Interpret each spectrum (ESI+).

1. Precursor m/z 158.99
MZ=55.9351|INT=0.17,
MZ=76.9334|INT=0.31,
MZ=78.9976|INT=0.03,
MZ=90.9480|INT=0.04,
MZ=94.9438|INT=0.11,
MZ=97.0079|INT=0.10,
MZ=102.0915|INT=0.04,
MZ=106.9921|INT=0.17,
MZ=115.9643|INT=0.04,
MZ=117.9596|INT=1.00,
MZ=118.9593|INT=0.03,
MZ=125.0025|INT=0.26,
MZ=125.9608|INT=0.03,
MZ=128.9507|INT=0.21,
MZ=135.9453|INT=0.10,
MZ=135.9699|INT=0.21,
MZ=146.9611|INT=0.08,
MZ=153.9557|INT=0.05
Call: Reads as inorganic or metal-containing ion. RT 5.9 min.

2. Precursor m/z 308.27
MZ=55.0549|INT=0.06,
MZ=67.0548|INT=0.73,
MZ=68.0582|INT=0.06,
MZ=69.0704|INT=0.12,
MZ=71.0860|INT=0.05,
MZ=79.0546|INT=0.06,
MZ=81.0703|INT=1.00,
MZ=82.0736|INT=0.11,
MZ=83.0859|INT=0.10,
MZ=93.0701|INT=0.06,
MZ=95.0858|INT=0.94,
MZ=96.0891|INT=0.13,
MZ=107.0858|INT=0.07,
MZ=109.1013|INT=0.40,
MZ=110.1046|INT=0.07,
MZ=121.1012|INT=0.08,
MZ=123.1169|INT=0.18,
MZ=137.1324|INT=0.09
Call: By mass alone: 137.1324 C10H17+, 109.1013 C8H13+, 107.0858 C8H11+, 95.0858 C7H11+, 93.0701 C7H9+, 83.0859 C6H11+, 81.0703 C6H9+, 79.0546 C6H7+, 71.0860 C5H11+, 69.0704 C5H9+, 67.0548 C5H7+. Formula: undetermined. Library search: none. RT 5.9 min.

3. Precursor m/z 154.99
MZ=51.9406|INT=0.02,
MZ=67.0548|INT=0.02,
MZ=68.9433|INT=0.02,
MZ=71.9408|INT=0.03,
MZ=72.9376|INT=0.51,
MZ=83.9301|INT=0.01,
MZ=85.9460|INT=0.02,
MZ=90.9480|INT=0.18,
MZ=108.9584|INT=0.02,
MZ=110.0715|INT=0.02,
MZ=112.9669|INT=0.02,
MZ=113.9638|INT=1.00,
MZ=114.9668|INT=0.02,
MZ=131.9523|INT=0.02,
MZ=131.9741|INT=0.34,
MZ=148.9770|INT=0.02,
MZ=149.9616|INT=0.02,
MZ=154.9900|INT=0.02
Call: Reads as inorganic or metal-containing ion. RT 5.9 min.

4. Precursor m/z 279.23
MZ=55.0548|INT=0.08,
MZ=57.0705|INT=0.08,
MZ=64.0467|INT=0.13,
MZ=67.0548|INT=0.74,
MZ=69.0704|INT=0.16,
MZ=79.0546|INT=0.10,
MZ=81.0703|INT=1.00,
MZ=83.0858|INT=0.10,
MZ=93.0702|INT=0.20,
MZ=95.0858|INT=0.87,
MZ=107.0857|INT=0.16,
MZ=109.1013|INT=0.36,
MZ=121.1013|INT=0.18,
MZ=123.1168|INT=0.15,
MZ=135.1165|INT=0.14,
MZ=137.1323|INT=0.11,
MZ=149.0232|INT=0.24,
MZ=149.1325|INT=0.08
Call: By mass alone: 149.1325 C11H17+, 137.1323 C10H17+, 83.0858 C6H11+, 79.0546 C6H7+, 69.0704 C5H9+, 67.0548 C5H7+, 57.0705 C4H9+, 55.0548 C4H7+. Formula: undetermined. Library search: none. RT 5.9 min.

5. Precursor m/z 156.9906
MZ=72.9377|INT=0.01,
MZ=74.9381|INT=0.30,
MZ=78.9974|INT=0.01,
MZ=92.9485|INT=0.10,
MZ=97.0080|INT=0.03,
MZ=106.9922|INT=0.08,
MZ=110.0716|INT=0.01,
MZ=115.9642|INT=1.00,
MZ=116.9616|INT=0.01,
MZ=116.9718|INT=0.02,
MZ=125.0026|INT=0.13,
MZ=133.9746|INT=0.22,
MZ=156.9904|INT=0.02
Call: Reads as inorganic or metal-containing ion. A better scan would help confirm this. RT 5.9 min.

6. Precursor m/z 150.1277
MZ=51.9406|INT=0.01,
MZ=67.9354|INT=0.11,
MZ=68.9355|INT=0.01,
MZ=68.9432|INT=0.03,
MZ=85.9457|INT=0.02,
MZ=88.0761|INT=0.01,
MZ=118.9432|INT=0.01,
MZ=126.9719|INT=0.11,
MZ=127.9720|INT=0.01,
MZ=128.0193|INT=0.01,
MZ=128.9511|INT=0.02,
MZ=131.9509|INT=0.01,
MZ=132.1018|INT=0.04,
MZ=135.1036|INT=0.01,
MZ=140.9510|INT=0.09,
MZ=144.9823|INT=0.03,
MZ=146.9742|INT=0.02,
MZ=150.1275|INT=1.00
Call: Formula: undetermined. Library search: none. RT 6.0 min.

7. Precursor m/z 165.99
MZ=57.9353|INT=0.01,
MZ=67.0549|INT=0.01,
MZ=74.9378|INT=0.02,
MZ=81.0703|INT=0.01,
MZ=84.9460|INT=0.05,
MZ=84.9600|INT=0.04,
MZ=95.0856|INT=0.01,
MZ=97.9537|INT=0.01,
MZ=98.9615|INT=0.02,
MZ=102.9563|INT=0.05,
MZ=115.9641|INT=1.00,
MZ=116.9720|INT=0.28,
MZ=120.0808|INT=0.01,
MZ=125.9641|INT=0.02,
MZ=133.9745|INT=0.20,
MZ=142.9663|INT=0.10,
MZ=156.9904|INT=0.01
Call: Reads as inorganic or metal-containing ion. RT 6.0 min.

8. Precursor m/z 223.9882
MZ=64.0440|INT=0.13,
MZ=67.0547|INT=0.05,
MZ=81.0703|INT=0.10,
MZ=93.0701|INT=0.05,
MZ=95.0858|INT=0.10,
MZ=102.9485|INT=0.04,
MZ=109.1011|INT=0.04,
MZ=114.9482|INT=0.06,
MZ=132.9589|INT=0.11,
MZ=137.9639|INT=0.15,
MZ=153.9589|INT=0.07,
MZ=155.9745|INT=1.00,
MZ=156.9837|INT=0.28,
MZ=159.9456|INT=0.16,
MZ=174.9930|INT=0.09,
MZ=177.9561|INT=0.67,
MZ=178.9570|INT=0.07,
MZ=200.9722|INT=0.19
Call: Reads as inorganic or metal-containing ion. RT 6.0 min.

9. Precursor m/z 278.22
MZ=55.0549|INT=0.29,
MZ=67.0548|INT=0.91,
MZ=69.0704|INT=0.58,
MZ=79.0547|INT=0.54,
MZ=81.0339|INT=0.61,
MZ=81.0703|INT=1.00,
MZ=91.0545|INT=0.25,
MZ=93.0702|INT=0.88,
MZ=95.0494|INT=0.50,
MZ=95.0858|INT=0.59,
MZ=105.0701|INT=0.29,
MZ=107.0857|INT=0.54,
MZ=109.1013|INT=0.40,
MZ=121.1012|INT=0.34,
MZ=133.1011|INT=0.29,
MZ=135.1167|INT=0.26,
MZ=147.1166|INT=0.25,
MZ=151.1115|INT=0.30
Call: Ion formula probably C18H29O2+. What was isolated is the M+1 isotope of that ion. RT 6.0 min.

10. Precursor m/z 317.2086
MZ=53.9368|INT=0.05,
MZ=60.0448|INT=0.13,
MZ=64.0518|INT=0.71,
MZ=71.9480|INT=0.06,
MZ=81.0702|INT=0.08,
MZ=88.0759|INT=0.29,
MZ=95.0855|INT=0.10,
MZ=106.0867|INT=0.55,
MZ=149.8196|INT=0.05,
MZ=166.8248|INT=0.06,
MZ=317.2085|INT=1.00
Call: By mass alone: 106.0867 C4H12NO2+, 95.0855 C7H11+, 88.0759 C4H10NO+, 81.0702 C6H9+, 60.0448 C2H6NO+. Formula: undetermined. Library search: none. RT 6.0 min.

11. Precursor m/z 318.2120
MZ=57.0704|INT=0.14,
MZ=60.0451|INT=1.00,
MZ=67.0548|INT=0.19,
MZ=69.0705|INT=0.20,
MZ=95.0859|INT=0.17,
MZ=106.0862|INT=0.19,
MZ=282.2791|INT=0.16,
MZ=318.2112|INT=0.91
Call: Ion formula probably C18H30NaO3+. What was isolated is the M+1 isotope of that ion. RT 6.0 min.

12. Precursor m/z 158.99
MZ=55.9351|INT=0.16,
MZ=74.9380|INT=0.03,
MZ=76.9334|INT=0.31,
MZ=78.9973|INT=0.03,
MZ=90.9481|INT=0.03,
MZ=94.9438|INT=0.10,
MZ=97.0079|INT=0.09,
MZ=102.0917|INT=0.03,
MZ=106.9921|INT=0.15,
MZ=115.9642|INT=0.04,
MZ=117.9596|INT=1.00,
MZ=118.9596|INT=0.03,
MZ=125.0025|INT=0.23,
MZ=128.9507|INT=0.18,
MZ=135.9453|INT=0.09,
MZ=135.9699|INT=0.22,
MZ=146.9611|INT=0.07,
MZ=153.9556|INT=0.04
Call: Reads as inorganic or metal-containing ion. RT 6.0 min.

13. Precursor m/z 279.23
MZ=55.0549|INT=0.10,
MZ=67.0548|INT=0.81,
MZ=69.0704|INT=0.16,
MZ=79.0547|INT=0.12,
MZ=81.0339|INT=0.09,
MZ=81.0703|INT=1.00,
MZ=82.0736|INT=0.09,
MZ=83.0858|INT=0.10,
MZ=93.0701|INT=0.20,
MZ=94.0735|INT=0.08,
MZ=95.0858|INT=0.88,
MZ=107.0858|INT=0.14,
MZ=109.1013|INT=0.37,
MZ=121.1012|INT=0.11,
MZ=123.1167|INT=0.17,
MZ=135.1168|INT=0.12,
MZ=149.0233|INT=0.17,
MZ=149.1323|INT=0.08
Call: By mass alone: 149.1323 C11H17+, 83.0858 C6H11+, 79.0547 C6H7+, 69.0704 C5H9+, 67.0548 C5H7+. Formula: undetermined. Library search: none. RT 6.0 min.

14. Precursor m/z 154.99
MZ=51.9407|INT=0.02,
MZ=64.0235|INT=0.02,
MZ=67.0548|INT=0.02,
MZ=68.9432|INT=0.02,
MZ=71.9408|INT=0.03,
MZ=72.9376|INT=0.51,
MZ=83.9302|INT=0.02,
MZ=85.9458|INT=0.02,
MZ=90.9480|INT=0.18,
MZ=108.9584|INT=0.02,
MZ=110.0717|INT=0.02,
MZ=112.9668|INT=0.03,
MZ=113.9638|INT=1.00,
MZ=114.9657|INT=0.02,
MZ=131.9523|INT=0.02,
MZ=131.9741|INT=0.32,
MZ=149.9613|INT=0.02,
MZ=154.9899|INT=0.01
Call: Reads as inorganic or metal-containing ion. RT 6.0 min.

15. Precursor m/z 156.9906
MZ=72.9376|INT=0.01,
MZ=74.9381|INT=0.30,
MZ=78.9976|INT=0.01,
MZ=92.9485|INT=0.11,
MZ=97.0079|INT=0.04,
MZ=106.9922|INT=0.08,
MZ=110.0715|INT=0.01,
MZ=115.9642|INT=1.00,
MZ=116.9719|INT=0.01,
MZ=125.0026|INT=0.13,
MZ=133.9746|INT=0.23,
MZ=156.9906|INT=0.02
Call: Reads as inorganic or metal-containing ion. A better scan would help confirm this. RT 6.0 min.

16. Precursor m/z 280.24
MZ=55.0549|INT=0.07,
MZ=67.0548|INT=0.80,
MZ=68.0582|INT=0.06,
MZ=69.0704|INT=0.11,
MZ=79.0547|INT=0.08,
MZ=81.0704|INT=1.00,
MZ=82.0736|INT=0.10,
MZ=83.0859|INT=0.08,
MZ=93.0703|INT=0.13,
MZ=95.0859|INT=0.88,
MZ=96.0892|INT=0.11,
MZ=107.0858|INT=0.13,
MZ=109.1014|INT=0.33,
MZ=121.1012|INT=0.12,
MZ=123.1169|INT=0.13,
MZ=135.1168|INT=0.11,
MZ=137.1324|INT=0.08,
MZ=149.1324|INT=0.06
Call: By mass alone: 149.1324 C11H17+, 137.1324 C10H17+, 109.1014 C8H13+, 107.0858 C8H11+, 95.0859 C7H11+, 93.0703 C7H9+, 83.0859 C6H11+, 81.0704 C6H9+, 79.0547 C6H7+, 69.0704 C5H9+, 67.0548 C5H7+, 55.0549 C4H7+. Formula: undetermined. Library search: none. RT 6.0 min.

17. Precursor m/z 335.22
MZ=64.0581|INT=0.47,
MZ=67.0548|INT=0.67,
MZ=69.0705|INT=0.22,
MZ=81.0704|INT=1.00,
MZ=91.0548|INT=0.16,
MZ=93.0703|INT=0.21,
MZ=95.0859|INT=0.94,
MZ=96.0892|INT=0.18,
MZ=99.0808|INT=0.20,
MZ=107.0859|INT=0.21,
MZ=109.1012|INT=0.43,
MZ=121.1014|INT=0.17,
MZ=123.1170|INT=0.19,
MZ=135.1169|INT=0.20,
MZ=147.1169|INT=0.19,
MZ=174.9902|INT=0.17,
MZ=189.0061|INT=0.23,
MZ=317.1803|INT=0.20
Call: By mass alone: 147.1169 C11H15+, 109.1012 C8H13+, 107.0859 C8H11+, 99.0808 C6H11O+, 95.0859 C7H11+, 93.0703 C7H9+, 91.0548 C7H7+, 81.0704 C6H9+, 69.0705 C5H9+, 67.0548 C5H7+. Possible markers: 91.0548 (benzyl or tropylium). Formula: undetermined. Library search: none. RT 6.0 min.

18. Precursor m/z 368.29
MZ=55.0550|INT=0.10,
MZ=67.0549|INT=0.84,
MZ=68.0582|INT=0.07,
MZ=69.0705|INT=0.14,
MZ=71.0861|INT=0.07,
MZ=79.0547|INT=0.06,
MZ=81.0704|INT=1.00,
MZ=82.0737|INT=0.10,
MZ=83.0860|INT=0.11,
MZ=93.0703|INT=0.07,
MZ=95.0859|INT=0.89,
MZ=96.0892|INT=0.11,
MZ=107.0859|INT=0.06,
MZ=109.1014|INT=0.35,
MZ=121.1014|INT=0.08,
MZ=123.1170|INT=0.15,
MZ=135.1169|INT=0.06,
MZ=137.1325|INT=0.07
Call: By mass alone: 137.1325 C10H17+, 109.1014 C8H13+, 107.0859 C8H11+, 95.0859 C7H11+, 93.0703 C7H9+, 83.0860 C6H11+, 81.0704 C6H9+, 79.0547 C6H7+, 71.0861 C5H11+, 69.0705 C5H9+, 67.0549 C5H7+. Formula: undetermined. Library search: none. RT 6.0 min.

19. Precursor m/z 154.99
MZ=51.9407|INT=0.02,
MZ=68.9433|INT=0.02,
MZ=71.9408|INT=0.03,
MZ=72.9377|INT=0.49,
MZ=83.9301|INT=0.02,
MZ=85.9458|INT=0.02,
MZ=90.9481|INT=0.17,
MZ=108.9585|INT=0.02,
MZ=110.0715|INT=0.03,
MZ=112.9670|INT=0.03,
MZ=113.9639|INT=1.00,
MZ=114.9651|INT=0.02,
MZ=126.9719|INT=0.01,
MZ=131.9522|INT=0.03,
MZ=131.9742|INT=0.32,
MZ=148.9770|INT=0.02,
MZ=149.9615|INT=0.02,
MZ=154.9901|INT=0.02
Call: Reads as inorganic or metal-containing ion. RT 6.1 min.

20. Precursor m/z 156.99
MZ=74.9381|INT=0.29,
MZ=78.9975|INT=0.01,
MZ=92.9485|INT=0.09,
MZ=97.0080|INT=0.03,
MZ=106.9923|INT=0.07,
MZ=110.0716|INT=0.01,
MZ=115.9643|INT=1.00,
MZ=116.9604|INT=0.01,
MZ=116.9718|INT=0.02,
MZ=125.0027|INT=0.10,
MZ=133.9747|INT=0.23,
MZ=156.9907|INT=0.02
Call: Reads as inorganic or metal-containing ion. A better scan would help confirm this. RT 6.1 min.

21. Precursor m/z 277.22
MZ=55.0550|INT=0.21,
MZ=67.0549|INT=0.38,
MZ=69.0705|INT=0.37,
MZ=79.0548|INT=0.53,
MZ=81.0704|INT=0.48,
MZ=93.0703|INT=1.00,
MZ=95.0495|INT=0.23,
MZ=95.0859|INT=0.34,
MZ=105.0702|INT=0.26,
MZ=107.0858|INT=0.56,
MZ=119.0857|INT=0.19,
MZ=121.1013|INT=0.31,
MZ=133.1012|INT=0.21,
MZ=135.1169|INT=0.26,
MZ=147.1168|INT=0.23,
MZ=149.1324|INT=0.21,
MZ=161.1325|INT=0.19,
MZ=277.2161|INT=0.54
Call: By mass alone: 69.0705 C5H9+, 67.0549 C5H7+. Formula: undetermined. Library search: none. RT 6.1 min.

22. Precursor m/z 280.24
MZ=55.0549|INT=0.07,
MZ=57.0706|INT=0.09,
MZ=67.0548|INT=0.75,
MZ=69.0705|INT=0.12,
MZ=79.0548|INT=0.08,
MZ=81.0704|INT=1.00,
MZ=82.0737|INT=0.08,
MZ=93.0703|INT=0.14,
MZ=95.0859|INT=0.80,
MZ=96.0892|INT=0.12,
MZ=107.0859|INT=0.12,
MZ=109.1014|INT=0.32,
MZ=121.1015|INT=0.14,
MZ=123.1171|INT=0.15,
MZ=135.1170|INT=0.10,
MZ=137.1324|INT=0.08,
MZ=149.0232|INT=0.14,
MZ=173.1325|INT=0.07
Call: By mass alone: 137.1324 C10H17+, 109.1014 C8H13+, 107.0859 C8H11+, 95.0859 C7H11+, 93.0703 C7H9+, 81.0704 C6H9+, 79.0548 C6H7+, 69.0705 C5H9+, 67.0548 C5H7+. Formula: undetermined. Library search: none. RT 6.1 min.

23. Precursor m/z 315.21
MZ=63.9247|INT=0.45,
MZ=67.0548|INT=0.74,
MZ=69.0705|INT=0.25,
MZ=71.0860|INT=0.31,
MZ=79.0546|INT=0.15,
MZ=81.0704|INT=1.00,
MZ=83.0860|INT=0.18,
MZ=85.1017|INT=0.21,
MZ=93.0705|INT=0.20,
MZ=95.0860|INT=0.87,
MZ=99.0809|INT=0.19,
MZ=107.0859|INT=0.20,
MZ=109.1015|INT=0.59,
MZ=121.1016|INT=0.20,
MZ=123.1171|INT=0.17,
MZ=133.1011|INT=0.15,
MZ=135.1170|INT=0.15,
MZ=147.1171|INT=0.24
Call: By mass alone: 147.1171 C11H15+, 133.1011 C10H13+, 109.1015 C8H13+, 107.0859 C8H11+, 99.0809 C6H11O+, 95.0860 C7H11+, 93.0705 C7H9+, 85.1017 C6H13+, 83.0860 C6H11+, 81.0704 C6H9+, 79.0546 C6H7+, 71.0860 C5H11+, 69.0705 C5H9+, 67.0548 C5H7+. Formula: undetermined. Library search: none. RT 6.1 min.

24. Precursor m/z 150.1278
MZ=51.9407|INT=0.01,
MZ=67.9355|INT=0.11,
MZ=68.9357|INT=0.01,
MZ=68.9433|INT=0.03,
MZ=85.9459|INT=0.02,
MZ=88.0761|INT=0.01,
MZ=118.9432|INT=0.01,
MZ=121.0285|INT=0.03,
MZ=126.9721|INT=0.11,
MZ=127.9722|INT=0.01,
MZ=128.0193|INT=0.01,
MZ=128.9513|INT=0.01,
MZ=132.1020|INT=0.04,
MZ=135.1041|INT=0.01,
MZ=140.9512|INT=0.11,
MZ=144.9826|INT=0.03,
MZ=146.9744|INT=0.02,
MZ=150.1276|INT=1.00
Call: Formula: undetermined. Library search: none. RT 6.1 min.

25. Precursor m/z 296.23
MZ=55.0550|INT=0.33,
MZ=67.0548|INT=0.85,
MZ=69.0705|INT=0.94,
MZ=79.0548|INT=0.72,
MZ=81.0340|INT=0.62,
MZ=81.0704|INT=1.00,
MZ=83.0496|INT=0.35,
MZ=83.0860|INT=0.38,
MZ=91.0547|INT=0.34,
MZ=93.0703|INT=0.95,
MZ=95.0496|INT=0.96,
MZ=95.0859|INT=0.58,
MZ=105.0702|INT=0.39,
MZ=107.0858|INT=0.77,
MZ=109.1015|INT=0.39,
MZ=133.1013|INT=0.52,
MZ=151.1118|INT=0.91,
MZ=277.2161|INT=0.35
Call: Tentatively the lipid FA 18:3;O (C18H30O3, [M+H]+). What was isolated is the M+1 isotope of that ion. RT 6.1 min.

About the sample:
Organism: Euphorbiaceae
Acquired on: Q-Exactive Plus
Preparation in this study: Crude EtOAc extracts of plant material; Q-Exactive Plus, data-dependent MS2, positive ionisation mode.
Material: plant crude extract
Extract: ethyl acetate
Setting: New Caledonia
Method: Q-Exactive Plus, ddMS2, positive mode
Dataset: New Caledonian Euphorbiaceae part1
Tags: euphorbiaceae, new-caledonia
